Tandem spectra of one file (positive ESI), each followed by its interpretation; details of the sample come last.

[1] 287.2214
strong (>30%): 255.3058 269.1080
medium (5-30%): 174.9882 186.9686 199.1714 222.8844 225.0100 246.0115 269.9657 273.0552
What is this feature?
Ion formula probably C16H31O4+. Some main peaks are unassigned, so the spectrum may be mixed. It comes off at 4300 s. Energy setting: 35.

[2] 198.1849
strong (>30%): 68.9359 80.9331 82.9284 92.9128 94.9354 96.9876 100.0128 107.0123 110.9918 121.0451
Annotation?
Ion formula probably C12H24NO+. Some main peaks are unassigned, so the spectrum may be mixed. It comes off at 4304 s. Energy setting: 35.

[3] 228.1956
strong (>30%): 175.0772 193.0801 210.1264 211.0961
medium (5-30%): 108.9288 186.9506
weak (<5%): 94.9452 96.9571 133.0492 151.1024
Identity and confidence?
Ion formula probably C13H26NO2+. A better scan would help confirm this. Some main peaks are unassigned, so the spectrum may be mixed. It comes off at 4313 s. Energy setting: 35.

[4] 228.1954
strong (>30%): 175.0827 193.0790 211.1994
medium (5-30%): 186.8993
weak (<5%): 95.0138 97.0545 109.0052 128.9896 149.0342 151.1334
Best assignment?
Ion formula probably C13H26NO2+. Some main peaks are unassigned, so the spectrum may be mixed. It comes off at 4315 s. Energy setting: 35.

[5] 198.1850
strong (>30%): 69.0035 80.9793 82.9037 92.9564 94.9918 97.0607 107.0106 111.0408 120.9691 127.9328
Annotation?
Ion formula probably C12H24NO+. Some main peaks are unassigned, so the spectrum may be mixed. The spectrum may be mixed. It comes off at 4329 s. Energy setting: 35.

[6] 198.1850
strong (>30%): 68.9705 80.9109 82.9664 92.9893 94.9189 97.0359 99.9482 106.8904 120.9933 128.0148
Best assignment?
Ion formula probably C12H24NO+. Some main peaks are unassigned, so the spectrum may be mixed. It comes off at 4334 s. Energy setting: 35.

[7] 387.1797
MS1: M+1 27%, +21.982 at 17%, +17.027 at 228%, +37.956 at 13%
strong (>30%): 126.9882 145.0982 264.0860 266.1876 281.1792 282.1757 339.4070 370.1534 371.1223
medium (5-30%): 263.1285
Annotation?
Neutral losses: NH3 to 370.1534. It comes off at 4334 s. Energy setting: 35.

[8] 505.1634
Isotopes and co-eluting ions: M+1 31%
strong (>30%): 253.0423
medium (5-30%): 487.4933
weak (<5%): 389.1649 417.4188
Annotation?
Candidate ion formulas, none certain: C24H29N2O8S+, score 0.27. It comes off at 4403 s. Energy setting: 35.

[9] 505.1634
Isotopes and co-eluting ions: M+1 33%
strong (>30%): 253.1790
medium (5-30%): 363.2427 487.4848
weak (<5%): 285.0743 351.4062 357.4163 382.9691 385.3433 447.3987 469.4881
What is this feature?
Candidate ion formulas, none certain: C24H29N2O8S+, score 0.10. It comes off at 4405 s. Energy setting: 35.

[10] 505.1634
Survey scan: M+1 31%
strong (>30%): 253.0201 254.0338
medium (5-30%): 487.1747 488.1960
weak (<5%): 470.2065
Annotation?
Candidate ion formulas, none certain: C24H29N2O8S+, score 0.25; C25H30O9P+, score 0.12. It comes off at 4407 s. Energy setting: 35.

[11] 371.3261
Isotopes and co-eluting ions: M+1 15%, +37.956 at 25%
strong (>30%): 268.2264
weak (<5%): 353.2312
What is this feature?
Ion formula probably C21H43N2O3+. It comes off at 4437 s. Energy setting: 35.
Fragment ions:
268.2264 = C16H30NO2+

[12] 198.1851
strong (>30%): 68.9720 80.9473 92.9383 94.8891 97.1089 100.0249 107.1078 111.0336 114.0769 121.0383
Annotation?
Ion formula probably C12H24NO+. Some main peaks are unassigned, so the spectrum may be mixed. It comes off at 4438 s. Energy setting: 35.

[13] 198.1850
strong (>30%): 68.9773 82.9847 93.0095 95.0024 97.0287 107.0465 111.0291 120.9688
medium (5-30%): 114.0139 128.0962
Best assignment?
Ion formula probably C12H24NO+. Some main peaks are unassigned, so the spectrum may be mixed. It comes off at 4440 s. Energy setting: 35.

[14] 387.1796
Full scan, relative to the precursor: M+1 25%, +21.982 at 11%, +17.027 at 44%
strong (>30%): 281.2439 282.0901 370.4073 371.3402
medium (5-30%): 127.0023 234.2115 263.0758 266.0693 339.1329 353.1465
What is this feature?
Not annotated. It comes off at 4459 s. Energy setting: 35.

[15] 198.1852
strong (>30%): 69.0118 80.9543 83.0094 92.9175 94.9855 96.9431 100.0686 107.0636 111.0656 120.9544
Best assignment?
Ion formula probably C12H24NO+. Some main peaks are unassigned, so the spectrum may be mixed. It comes off at 4461 s. Energy setting: 35.

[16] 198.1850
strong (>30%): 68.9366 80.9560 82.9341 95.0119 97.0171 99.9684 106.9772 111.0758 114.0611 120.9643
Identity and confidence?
Ion formula probably C12H24NO+. Some main peaks are unassigned, so the spectrum may be mixed. It comes off at 4463 s. Energy setting: 35.

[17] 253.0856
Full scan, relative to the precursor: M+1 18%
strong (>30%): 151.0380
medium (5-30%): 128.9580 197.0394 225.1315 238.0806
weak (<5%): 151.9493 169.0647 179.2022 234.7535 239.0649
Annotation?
Ion formula probably C16H13O3+. A better scan would help confirm this. It comes off at 4473 s. Energy setting: 35.

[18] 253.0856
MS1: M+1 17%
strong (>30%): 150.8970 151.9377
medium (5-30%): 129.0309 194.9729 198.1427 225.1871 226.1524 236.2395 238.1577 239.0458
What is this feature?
Ion formula probably C16H13O3+. A better scan would help confirm this. It comes off at 4475 s. Energy setting: 35.

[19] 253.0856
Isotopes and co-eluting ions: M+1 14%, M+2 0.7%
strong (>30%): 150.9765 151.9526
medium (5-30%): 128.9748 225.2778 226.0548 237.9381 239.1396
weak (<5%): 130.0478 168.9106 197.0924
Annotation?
Ion formula probably C16H13O3+. A better scan would help confirm this. It comes off at 4477 s. Energy setting: 35.

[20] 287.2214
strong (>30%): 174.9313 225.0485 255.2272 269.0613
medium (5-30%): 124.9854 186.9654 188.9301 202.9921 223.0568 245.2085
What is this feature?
Ion formula probably C16H31O4+. Some main peaks are unassigned, so the spectrum may be mixed. It comes off at 4478 s. Energy setting: 35.

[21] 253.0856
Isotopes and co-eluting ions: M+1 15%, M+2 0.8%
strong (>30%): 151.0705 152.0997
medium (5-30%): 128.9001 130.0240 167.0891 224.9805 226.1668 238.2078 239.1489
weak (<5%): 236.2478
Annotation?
Ion formula probably C16H13O3+. A better scan would help confirm this. It comes off at 4479 s. Energy setting: 35.

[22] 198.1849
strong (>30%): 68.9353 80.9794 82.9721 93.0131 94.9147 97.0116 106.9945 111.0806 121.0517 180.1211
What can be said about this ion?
Ion formula probably C12H24NO+. Some main peaks are unassigned, so the spectrum may be mixed. It comes off at 4490 s. Energy setting: 35.

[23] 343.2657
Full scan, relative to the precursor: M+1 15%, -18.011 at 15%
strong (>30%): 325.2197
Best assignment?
Ion formula probably C20H39O2S+. A better scan would help confirm this. Some main peaks are unassigned, so the spectrum may be mixed. It comes off at 4495 s. Energy setting: 35.

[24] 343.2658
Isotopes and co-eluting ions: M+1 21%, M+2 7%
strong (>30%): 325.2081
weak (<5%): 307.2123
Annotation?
Ion formula probably C20H39O2S+. A better scan would help confirm this. Some main peaks are unassigned, so the spectrum may be mixed. It comes off at 4497 s. Energy setting: 35.

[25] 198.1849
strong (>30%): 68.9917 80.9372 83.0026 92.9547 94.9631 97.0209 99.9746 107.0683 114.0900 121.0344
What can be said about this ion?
Ion formula probably C12H24NO+. Some main peaks are unassigned, so the spectrum may be mixed. It comes off at 4514 s. Energy setting: 35.

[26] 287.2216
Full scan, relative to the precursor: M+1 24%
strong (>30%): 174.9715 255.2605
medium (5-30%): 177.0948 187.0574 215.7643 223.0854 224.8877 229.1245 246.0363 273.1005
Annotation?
Ion formula probably C16H31O4+. Some main peaks are unassigned, so the spectrum may be mixed. It comes off at 4515 s. Energy setting: 35.

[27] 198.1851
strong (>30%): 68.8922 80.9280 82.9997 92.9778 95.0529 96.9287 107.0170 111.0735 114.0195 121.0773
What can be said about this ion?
Ion formula probably C12H24NO+. Some main peaks are unassigned, so the spectrum may be mixed. It comes off at 4518 s. Energy setting: 35.

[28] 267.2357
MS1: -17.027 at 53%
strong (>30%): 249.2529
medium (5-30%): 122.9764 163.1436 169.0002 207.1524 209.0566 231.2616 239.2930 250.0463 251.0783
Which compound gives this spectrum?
Unassigned. It comes off at 4532 s. Energy setting: 35.

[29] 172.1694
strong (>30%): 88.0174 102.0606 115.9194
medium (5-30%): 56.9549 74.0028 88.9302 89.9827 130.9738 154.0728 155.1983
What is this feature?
Ion formula probably C10H22NO+. Some main peaks are unassigned, so the spectrum may be mixed. It comes off at 4535 s. Energy setting: 35.

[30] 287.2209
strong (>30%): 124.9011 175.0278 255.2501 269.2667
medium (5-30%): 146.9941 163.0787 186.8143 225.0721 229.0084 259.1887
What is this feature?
Ion formula probably C16H31O4+. A better scan would help confirm this. Some main peaks are unassigned, so the spectrum may be mixed. The spectrum may be mixed. It comes off at 4537 s. Energy setting: 35.

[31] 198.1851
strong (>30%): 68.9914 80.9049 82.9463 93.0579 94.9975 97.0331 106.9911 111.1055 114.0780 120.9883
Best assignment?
Ion formula probably C12H24NO+. Some main peaks are unassigned, so the spectrum may be mixed. It comes off at 4541 s. Energy setting: 35.

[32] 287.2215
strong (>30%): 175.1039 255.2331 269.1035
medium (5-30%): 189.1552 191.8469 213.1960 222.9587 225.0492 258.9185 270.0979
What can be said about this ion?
Ion formula probably C16H31O4+. Some main peaks are unassigned, so the spectrum may be mixed. It comes off at 4541 s. Energy setting: 35.

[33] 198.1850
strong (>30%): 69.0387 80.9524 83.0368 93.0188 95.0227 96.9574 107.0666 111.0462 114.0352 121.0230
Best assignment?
Ion formula probably C12H24NO+. Some main peaks are unassigned, so the spectrum may be mixed. It comes off at 4543 s. Energy setting: 35.

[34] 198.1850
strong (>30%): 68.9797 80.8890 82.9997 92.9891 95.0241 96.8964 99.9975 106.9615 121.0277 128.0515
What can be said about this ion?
Ion formula probably C12H24NO+. Some main peaks are unassigned, so the spectrum may be mixed. The spectrum may be mixed. It comes off at 4565 s. Energy setting: 35.

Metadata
Instrument: LTQ-FT (Thermo Fisher Scientific)
Sample: blank injection
Study: LC-MS analysis of parsley
